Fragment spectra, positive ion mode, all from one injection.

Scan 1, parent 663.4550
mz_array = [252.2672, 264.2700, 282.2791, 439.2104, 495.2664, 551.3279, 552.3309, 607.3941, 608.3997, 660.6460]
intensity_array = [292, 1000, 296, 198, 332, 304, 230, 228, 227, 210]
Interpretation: Ion formula C42H64O4P+; adduct and structure open. A better scan would help confirm this. Eluted at 638 s.

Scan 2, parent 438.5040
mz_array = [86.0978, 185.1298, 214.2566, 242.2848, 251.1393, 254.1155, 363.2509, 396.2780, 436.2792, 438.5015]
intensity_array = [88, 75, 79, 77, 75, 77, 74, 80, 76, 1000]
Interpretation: Tentative composition C30H64N+. Eluted at 649 s.

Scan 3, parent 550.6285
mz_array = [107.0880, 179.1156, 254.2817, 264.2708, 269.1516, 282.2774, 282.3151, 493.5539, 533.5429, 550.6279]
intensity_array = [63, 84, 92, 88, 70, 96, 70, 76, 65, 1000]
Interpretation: Tentative composition C38H80N+. Eluted at 653 s.

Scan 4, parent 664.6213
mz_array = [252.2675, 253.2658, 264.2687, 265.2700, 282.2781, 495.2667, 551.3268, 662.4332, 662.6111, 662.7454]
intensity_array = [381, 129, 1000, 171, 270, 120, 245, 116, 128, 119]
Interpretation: Probably Cer 42:2;O3, C42H81NO4, as [M+H]+. Confidence 0.74. Eluted at 683 s.
Peaks: 252.2675 = C17H34N+ | 264.2687 = C18H34N+ | 282.2781 = C18H36NO+

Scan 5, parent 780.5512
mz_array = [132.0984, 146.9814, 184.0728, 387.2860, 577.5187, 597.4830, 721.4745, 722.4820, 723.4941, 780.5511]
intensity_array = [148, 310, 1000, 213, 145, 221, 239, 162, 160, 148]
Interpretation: C44H79NO8P+; most likely C44H78NO8P as [M+H]+. No structure assigned. Confidence 0.74. Eluted at 688 s.
Peaks: 577.5187 = C37H69O4+ | 721.4745 = C41H70O8P+ | 723.4941 = C41H72O8P+ | 780.5511 = C44H79NO8P+ precursor

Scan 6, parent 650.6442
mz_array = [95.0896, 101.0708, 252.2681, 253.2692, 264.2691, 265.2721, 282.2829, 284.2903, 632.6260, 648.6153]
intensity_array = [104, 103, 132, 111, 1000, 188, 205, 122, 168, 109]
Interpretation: C42H84NO3+; most likely C42H83NO3 as [M+H]+. No structure assigned. Eluted at 692 s.

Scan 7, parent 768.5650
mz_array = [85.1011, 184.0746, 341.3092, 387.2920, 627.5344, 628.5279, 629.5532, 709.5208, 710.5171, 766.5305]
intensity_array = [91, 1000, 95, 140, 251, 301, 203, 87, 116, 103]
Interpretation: A weak lead: SM 37:6;O3, C42H75N2O7P, [M+NH4]+. Confidence 0.57. Eluted at 700 s.
Peaks: 85.1011 = C6H13+

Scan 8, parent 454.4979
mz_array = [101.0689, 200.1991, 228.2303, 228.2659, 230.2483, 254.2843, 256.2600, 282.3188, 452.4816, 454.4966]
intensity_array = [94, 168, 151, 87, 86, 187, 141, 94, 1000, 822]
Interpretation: Tentative composition C30H64NO+. Eluted at 727 s.

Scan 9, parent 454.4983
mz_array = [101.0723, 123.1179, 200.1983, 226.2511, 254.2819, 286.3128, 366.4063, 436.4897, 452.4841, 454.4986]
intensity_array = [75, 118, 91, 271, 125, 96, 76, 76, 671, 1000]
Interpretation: Tentative composition C30H64NO+. A better scan would help confirm this. Eluted at 729 s.

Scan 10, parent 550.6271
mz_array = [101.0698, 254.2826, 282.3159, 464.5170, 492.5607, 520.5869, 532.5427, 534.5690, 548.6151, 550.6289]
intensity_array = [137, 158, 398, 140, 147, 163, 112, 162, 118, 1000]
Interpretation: Tentative composition C38H80N+. Eluted at 738 s.

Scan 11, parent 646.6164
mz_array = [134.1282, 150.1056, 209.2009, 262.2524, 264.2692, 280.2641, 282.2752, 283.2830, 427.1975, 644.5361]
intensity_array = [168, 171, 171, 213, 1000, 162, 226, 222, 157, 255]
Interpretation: Ion formula C42H80NO3+; adduct and structure open. A better scan would help confirm this. Much of the strong signal is not assigned to this ion. Eluted at 765 s.

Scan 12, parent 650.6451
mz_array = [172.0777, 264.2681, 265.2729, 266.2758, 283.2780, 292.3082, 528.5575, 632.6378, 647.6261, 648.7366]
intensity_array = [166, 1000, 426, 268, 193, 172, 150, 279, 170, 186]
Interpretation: C42H84NO3+; most likely C42H83NO3 as [M+H]+. No structure assigned. Much of the strong signal is not assigned to this ion. Eluted at 766 s.

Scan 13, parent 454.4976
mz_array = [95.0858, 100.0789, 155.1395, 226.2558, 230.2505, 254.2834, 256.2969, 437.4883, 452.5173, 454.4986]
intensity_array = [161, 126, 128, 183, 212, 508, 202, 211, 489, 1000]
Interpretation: Tentative composition C30H64NO+. Much of the strong signal is not assigned to this ion. Eluted at 770 s.

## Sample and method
Instrument: maXis
Study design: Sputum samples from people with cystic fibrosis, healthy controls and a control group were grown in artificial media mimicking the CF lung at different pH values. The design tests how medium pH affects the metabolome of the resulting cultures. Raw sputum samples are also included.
Sample metadata: run type: blank
Dataset: WinCF pH Experiments
Keywords: cystic fibrosis
